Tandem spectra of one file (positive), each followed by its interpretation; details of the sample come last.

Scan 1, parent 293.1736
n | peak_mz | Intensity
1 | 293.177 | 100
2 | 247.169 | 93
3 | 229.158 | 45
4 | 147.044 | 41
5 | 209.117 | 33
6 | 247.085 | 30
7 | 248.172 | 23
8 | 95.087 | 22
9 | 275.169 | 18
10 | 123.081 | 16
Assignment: Losses from the precursor: CH2O2 to 247.169, CH2O2 + H2O to 229.158. Tentative formulas, best first: C17H25O4+ (score 0.58, explains 67%). Top candidate: [M+H]+ of C17H24O4. Under C17H25O4+: assigned ions: 247.169 C16H23O2+, 229.158 C16H21O+, 209.117 C12H17O3+, 147.044 C9H7O2+, 123.081 C8H11O+. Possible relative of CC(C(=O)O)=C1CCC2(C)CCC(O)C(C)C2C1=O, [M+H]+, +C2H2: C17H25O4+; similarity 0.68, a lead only. RT = 209 s

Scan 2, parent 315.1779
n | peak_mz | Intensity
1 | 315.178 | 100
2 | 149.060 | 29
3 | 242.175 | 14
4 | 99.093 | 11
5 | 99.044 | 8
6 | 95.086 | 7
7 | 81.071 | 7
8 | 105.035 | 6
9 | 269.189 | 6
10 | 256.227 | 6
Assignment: Composition C14H28NaO6+; not identified further. Another ion of the same compound would help confirm this. RT = 212 s

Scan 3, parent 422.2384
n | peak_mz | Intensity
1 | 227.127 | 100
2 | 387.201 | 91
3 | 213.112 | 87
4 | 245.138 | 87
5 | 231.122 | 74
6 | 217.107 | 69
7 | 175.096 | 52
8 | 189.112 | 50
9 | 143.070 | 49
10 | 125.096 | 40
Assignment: Ion formula probably C19H36NO9+. RT = 212 s.
Annotated peaks: m/z 387.201 C19H31O8+ (H2O + NH3 lost); m/z 245.138 C12H21O5+ (C7H15NO4 lost); m/z 231.122 C11H19O5+ (C8H17NO4 lost); m/z 227.127 C12H19O4+ (C7H17NO5 lost); m/z 217.107 C10H17O5+; m/z 213.112 C11H17O4+; m/z 189.112 C9H17O4+; m/z 175.096 C8H15O4+; m/z 143.070 C7H11O3+; m/z 125.096 C8H13O+

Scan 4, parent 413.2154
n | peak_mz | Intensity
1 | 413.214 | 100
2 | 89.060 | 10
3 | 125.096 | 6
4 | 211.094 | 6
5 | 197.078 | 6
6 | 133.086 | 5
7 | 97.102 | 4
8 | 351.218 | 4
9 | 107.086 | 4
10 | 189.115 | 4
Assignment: Small ions: 125.096 C8H13O+, 107.086 C8H11+, 97.102 C7H13+, 89.060 C4H9O2+. RT = 214 s

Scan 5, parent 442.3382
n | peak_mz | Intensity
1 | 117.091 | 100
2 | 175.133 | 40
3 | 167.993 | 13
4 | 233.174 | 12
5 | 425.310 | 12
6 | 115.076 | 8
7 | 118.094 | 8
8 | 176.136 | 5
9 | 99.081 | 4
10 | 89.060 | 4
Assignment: Likely PPG (7), CC(O)COC(C)COC(C)COC(C)COC(C)COC(C)COC(C)CO (C21H44O8, [M+NH4]+). Class: Organooxygen compounds. Confidence 0.74. RT = 215 s.
Possible structures for C21H44O8 [M+NH4]+ (probability): PPG (7), CC(O)COC(C)COC(C)COC(C)COC(C)COC(C)COC(C)CO, p=74%; CC(O)COCC(C)OCC(C)OCC(C)OCC(C)OCC(C)OCC(C)O, p=4%; none of these, p=22%
Annotated peaks: m/z 425.310 C21H45O8+ (NH3 lost); m/z 233.174 C12H25O4+; m/z 175.133 C9H19O3+; m/z 117.091 C6H13O2+; m/z 115.076 C6H11O2+; m/z 99.081 C6H11O+; m/z 89.060 C4H9O2+ (piece *COC(C)CO)

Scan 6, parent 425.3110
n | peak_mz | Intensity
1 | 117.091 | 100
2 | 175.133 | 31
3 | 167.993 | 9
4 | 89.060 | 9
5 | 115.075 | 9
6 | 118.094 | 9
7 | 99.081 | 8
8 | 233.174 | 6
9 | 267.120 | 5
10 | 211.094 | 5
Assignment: [M+H]+ of C21H44O8; probably PPG (7), CC(O)COC(C)COC(C)COC(C)COC(C)COC(C)COC(C)CO or a near isomer. Class: Organooxygen compounds. Confidence 0.77. RT = 215 s.
Possible structures for C21H44O8 [M+H]+ (probability): PPG (7), CC(O)COC(C)COC(C)COC(C)COC(C)COC(C)COC(C)CO, p=34%; OCCCOCCCOCCCOCCCOCCCOCCCOCCCO, p=5%; CC(O)COCC(C)OCC(C)OCC(C)OCC(C)OCC(C)OCC(C)O, p=4%; none of these, p=57%
Annotated peaks: m/z 233.174 C12H25O4+ (C9H20O4 lost); m/z 175.133 C9H19O3+; m/z 117.091 C6H13O2+; m/z 115.075 C6H11O2+; m/z 99.081 C6H11O+; m/z 89.060 C4H9O2+

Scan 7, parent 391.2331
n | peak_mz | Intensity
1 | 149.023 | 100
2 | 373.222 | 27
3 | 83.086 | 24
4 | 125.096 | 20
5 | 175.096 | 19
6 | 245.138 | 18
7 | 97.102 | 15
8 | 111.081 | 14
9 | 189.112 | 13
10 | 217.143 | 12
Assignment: Ion formula probably C19H35O8+. RT = 215 s.
Annotated peaks: m/z 373.222 C19H33O7+ (H2O lost); m/z 245.138 C12H21O5+ (C7H14O3 lost); m/z 217.143 C11H21O4+ (C8H14O4 lost); m/z 189.112 C9H17O4+; m/z 175.096 C8H15O4+; m/z 149.023 C8H5O3+; m/z 125.096 C8H13O+; m/z 111.081 C7H11O+; m/z 97.102 C7H13+; m/z 83.086 C6H11+

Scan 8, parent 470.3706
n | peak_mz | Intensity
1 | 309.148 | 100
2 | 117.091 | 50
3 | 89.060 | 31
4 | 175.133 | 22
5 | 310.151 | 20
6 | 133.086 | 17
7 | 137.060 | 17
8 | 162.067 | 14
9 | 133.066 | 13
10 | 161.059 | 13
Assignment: Ion formula probably C23H52NO8+. This scan alone may not settle the call. Confidence 0.61. RT = 215 s.
Possible structures for C23H48O8 [M+NH4]+ (probability): CCOCC(C)OCC(C)OCC(C)OCC(C)OCC(C)OCC(C)OCC(C)O, p=20%; CCOC(C)COC(C)COC(C)COC(C)COC(C)COC(C)COC(C)CO, p=5%; none of these, p=75%
Annotated peaks: m/z 175.133 C9H19O3+; m/z 162.067 C10H10O2+•; m/z 161.059 C10H9O2+; m/z 137.060 C8H9O2+; m/z 117.091 C6H13O2+; m/z 89.060 C4H9O2+

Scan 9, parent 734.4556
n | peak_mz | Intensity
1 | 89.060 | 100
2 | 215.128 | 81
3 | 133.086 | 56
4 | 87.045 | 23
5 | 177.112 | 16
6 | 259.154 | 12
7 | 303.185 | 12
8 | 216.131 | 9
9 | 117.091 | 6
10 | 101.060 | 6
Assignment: C33H68NO16+; most likely C33H64O16 as [M+NH4]+. No structure assigned. Confidence 0.82. RT = 217 s.
Annotated peaks: m/z 259.154 C13H23O5+; m/z 215.128 C11H19O4+; m/z 177.112 C8H17O4+; m/z 117.091 C6H13O2+; m/z 101.060 C5H9O2+; m/z 89.060 C4H9O2+; m/z 87.045 C4H7O2+

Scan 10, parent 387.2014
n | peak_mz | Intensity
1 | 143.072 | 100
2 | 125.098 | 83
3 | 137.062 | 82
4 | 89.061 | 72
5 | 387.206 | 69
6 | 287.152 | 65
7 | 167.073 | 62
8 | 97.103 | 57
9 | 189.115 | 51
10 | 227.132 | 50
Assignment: No confident match or formula. RT = 218 s

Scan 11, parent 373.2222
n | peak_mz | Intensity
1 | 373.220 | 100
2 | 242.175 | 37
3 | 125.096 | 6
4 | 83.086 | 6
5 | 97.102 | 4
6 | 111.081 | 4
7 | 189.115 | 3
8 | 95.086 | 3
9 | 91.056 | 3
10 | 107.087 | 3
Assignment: Small ions: 125.096 C8H13O+, 111.081 C7H11O+, 97.102 C7H13+, 95.086 C7H11+, 83.086 C6H11+. RT = 219 s

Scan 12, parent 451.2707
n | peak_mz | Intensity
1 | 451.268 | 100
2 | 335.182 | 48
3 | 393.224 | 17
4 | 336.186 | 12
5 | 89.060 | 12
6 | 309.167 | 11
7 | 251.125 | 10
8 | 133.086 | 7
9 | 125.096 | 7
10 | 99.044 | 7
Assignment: Small ions: 125.096 C8H13O+, 99.044 C5H7O2+, 89.060 C4H9O2+. RT = 220 s

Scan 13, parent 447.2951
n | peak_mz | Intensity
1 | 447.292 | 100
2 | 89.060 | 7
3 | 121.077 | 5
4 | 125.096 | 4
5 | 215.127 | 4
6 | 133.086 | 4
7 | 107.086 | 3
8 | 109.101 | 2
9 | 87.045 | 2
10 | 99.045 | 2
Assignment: Small ions: 125.096 C8H13O+, 121.077 C7H9N2+, 109.101 C8H13+, 107.086 C8H11+, 89.060 C4H9O2+, 87.045 C4H7O2+. RT = 221 s

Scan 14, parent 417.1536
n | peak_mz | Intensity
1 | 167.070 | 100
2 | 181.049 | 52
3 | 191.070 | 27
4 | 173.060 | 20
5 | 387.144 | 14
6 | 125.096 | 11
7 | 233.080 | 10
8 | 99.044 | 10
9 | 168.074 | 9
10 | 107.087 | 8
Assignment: [M+H-H2O]+ of C22H26O9; best candidate, uncertain: Ciwujiatone, COc1cc(C(=O)C2COC(c3cc(OC)c(O)c(OC)c3)C2CO)cc(OC)c1O. Class: Furanoid lignans. Confidence 0.54. RT = 222 s.
Possible structures for C22H26O9 [M+H-H2O]+ (probability): Ciwujiatone, COc1cc(C(=O)C2COC(c3cc(OC)c(O)c(OC)c3)C2CO)cc(OC)c1O, p=54%; COc1cc(C2OCC3C2COC3(O)c2cc(OC)c(O)c(OC)c2)cc(OC)c1O (in silico), p=3%; none of these, p=43%
Annotated peaks: m/z 387.144 C21H23O7+ (CH2O lost); m/z 233.080 C13H13O4+ (C9H12O4 lost); m/z 191.070 C11H11O3+; m/z 181.049 C9H9O4+; m/z 173.060 C11H9O2+; m/z 167.070 C9H11O3+; m/z 125.096 C8H13O+; m/z 99.044 C5H7O2+

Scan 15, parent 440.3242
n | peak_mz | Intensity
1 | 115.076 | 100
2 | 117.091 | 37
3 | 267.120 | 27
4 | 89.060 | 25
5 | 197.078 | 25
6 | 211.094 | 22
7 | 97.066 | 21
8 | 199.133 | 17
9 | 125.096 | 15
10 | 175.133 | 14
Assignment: C21H46NO8+; most likely C21H42O8 as [M+NH4]+. No structure assigned. Confidence 0.75. RT = 223 s.
Annotated peaks: m/z 199.133 C11H19O3+; m/z 175.133 C9H19O3+; m/z 125.096 C8H13O+; m/z 117.091 C6H13O2+; m/z 115.076 C6H11O2+; m/z 89.060 C4H9O2+

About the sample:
Listed for the study as a whole: Homo sapiens, environmental samples
Acquired on: Orbitrap (Q-Exactive)
Preparation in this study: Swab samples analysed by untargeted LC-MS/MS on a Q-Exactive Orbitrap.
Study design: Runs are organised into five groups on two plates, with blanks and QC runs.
Material: swab
